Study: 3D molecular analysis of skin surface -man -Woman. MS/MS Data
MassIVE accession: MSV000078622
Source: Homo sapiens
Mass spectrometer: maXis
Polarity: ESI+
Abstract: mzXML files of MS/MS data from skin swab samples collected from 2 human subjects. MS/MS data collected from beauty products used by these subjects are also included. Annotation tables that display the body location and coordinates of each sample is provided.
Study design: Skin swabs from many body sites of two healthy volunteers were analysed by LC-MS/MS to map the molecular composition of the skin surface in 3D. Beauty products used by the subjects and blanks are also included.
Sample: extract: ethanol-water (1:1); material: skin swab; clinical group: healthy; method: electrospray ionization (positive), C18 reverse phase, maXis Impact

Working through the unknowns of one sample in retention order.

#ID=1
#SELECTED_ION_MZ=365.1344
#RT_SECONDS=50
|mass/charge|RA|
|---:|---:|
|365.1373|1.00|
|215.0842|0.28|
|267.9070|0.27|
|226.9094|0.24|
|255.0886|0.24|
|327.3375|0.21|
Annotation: The ion is C20H22NaO5+. Another ion of the same compound would help confirm this.

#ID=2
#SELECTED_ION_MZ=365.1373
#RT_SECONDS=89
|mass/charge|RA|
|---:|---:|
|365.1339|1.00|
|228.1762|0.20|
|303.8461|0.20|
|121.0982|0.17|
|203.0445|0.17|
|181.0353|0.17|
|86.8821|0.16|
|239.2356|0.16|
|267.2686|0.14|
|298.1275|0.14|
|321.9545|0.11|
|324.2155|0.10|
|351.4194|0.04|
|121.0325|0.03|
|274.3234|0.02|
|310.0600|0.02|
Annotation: Best ion formula, uncertain: C20H22NaO5+. Another ion of the same compound would help confirm this. Some main peaks are unassigned, so the spectrum may be mixed.

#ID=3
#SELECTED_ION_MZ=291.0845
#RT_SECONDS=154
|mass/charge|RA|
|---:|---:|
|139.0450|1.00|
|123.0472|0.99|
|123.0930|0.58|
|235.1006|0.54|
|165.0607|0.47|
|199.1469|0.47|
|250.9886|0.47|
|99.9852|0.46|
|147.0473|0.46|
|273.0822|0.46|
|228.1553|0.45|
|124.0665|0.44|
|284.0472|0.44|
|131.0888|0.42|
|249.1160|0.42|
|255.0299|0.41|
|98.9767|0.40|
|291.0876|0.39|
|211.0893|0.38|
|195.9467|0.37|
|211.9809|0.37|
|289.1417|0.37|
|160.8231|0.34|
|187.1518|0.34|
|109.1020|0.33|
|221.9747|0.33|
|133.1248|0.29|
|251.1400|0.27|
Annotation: Best ion formula, uncertain: C15H15O6+. A better scan would help confirm this. Some main peaks are unassigned, so the spectrum may be mixed.

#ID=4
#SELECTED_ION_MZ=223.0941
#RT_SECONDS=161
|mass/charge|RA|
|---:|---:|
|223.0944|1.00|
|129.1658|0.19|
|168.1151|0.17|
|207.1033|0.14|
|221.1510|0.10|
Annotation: Best ion formula, uncertain: C10H16NaO4+.

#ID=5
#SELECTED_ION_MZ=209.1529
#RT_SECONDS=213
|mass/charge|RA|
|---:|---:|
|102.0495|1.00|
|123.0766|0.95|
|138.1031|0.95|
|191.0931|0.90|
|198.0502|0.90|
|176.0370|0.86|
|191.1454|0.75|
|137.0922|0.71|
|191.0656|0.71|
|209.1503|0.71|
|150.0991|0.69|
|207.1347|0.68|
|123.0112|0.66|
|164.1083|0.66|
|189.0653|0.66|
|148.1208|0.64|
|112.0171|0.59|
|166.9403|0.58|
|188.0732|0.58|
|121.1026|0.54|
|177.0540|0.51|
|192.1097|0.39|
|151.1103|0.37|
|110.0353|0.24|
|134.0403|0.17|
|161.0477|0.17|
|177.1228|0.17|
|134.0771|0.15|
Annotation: Best ion formula, uncertain: C13H21O2+. A better scan would help confirm this. Some main peaks are unassigned, so the spectrum may be mixed.

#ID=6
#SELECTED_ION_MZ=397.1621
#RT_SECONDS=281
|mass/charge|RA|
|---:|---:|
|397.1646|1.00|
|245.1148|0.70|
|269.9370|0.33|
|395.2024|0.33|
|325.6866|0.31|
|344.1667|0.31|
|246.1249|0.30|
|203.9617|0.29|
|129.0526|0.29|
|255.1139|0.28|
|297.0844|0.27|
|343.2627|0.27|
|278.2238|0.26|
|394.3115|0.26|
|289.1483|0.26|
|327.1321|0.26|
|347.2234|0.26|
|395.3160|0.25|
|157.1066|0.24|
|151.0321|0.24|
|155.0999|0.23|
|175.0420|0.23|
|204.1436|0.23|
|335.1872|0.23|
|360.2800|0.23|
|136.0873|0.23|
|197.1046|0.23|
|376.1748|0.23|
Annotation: Best ion formula, uncertain: C21H26NaO6+. Some main peaks are unassigned, so the spectrum may be mixed.

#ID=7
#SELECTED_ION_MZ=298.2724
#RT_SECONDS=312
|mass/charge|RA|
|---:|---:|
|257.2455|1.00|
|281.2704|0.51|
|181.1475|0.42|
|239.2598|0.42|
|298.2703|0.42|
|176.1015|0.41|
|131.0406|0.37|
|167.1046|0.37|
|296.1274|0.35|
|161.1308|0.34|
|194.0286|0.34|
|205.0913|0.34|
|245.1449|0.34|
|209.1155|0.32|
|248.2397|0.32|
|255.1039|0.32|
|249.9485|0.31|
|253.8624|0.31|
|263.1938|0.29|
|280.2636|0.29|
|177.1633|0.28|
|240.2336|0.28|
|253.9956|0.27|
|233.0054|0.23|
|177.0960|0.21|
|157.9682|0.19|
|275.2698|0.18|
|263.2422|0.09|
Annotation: Best ion formula, uncertain: C18H36NO2+. Some main peaks are unassigned, so the spectrum may be mixed.

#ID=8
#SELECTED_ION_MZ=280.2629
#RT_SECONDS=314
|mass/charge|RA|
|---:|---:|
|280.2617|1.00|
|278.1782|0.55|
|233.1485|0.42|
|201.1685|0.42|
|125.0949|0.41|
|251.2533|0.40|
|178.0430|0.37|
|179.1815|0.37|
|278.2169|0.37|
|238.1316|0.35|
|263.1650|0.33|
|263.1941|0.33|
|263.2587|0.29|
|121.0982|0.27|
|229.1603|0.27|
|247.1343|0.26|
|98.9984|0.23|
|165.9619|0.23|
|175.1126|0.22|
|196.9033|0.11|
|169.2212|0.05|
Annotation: Best ion formula, uncertain: C18H34NO+. Another ion of the same compound would help confirm this. Some main peaks are unassigned, so the spectrum may be mixed.

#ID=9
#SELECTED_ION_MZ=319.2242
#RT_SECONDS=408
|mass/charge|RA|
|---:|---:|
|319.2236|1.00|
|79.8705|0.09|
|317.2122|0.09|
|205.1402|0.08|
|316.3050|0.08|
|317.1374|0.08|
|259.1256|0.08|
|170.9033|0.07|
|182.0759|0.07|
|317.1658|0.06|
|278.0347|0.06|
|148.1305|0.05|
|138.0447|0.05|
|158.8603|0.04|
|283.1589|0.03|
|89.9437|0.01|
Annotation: Best ion formula, uncertain: C18H32NaO3+. Another ion of the same compound would help confirm this.

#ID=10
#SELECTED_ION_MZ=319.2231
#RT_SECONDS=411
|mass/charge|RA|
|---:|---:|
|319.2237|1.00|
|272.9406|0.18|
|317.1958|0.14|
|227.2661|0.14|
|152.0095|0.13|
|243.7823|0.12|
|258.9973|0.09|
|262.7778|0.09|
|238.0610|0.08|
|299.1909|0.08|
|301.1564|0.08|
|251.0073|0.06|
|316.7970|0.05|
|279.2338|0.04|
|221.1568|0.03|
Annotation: Best ion formula, uncertain: C18H32NaO3+. Another ion of the same compound would help confirm this.

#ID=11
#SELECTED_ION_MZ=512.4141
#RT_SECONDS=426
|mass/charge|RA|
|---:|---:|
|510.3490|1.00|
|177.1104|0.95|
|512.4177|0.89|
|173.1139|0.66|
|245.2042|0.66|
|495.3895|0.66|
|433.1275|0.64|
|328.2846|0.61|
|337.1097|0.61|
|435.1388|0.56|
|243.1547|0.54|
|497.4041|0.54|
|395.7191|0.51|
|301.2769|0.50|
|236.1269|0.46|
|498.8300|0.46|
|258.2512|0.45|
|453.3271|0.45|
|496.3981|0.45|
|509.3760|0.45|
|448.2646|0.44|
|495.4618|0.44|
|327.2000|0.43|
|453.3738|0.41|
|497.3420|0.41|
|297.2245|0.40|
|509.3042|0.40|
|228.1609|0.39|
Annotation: Best ion formula, uncertain: C26H58NO8+. A better scan would help confirm this. Some main peaks are unassigned, so the spectrum may be mixed.

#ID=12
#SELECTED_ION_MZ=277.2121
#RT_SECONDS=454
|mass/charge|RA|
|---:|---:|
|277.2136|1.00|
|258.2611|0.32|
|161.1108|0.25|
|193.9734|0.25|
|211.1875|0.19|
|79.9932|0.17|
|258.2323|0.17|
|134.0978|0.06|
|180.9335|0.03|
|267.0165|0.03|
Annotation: Best ion formula, uncertain: C16H30NaO2+. Another ion of the same compound would help confirm this.

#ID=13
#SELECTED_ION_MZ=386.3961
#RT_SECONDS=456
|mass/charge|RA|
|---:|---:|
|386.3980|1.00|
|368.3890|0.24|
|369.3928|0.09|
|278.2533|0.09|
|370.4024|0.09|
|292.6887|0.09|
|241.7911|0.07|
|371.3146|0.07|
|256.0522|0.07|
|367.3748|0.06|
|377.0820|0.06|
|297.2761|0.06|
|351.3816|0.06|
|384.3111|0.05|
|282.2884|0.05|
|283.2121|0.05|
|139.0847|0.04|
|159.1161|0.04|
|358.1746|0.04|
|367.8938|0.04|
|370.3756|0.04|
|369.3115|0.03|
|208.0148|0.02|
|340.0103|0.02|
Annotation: Best ion formula, uncertain: C24H52NO2+. A better scan would help confirm this.

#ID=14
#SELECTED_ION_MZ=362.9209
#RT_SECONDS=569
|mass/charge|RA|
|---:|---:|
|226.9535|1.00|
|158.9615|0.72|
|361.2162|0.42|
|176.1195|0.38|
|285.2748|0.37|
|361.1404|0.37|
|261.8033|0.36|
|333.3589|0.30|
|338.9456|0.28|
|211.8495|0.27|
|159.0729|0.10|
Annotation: Reads as inorganic or metal-containing ion. A better scan would help confirm this.
